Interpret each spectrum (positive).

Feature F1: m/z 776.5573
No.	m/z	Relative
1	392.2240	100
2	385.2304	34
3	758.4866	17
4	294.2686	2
Composition C45H79NO7P+; not identified further. This scan alone may not settle the call. Observed at 21.4 min.

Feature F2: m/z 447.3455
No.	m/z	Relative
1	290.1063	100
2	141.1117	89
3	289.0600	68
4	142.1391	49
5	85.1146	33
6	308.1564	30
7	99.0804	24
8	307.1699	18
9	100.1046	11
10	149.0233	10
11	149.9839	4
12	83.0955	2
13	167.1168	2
Ion formula probably C28H47O4+. Some main peaks are unassigned, so the spectrum may be mixed. Observed at 21.2 min.

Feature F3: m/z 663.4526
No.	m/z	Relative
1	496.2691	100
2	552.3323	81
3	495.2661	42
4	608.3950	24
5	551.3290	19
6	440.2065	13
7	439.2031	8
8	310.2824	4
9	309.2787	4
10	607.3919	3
[M+H]+ of C42H63O4P; best candidate, uncertain: Tris(2,4-di-tert-butylphenyl)phosphate, CC(C)(C)c1ccc(OP(=O)(Oc2ccc(C(C)(C)C)cc2C(C)(C)C)Oc2ccc(C(C)(C)C)cc2C(C)(C)C)c(C(C)(C)C)c1. Observed at 21.0 min.

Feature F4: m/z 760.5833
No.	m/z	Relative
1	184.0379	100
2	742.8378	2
Composition C42H83NO8P+; not identified further. This scan alone may not settle the call. Observed at 20.9 min.

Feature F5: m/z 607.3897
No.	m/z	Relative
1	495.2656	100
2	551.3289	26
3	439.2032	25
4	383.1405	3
Likely formula C38H55O4P ([M+H]+, ion C38H56O4P+). Class: Organic phosphoric acids and derivatives. Observed at 21.1 min.
Annotated peaks: 551.3289 C34H48O4P+ (C4H8 lost); 495.2656 C30H40O4P+ (C8H16 lost); 439.2032 C26H32O4P+ (C12H24 lost)
Ranked candidates for C38H55O4P [M+H]+: CC(C)(C)c1ccc(OP(=O)(Oc2ccc(C(C)(C)C)cc2C(C)(C)C)Oc2ccc(C(C)(C)C)cc2C(C)(C)C)cc1 (in silico) (16%); (2-tert-butylphenyl) bis(2,4-ditert-butylphenyl) phosphate, CC(C)(C)c1ccc(OP(=O)(Oc2ccccc2C(C)(C)C)Oc2ccc(C(C)(C)C)cc2C(C)(C)C)c(C(C)(C)C)c1 (4%); other (80%)

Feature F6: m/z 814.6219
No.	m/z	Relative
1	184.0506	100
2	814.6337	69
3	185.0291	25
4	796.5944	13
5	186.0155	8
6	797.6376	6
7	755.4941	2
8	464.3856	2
Ion formula probably C46H87NO8P+. The selected precursor is its M+2 isotope peak. Observed at 21.3 min.

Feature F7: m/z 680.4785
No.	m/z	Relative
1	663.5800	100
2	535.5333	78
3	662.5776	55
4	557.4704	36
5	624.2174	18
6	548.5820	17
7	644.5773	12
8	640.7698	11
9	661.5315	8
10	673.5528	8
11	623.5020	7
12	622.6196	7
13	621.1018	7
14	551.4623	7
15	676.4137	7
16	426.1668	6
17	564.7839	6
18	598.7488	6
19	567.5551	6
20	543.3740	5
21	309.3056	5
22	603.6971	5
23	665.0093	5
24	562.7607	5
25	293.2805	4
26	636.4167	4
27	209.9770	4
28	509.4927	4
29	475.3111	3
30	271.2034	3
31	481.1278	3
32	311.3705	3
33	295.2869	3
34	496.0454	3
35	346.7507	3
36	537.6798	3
Ion formula probably C42H67NO4P+. This ion alone may not settle the call. Observed at 21.1 min.

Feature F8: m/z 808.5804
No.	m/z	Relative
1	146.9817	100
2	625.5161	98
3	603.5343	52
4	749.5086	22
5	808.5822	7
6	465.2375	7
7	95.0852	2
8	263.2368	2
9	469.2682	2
Ion formula probably C44H84NNaO8P+. Class: Glycerophospholipids. Observed at 20.8 min.
Annotated peaks: 808.5822 C44H84NNaO8P+ precursor; 749.5086 C41H75NaO8P+ (C3H9N lost); 603.5343 C39H71O4+; 465.2375 C23H39NaO6P+; 146.9817 C2H5NaO4P+

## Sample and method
Mass spectrometer: LTQ Velos ETD
Run type: pooled QC
Method: lipidomics LC-MS/MS positive mode
Dataset: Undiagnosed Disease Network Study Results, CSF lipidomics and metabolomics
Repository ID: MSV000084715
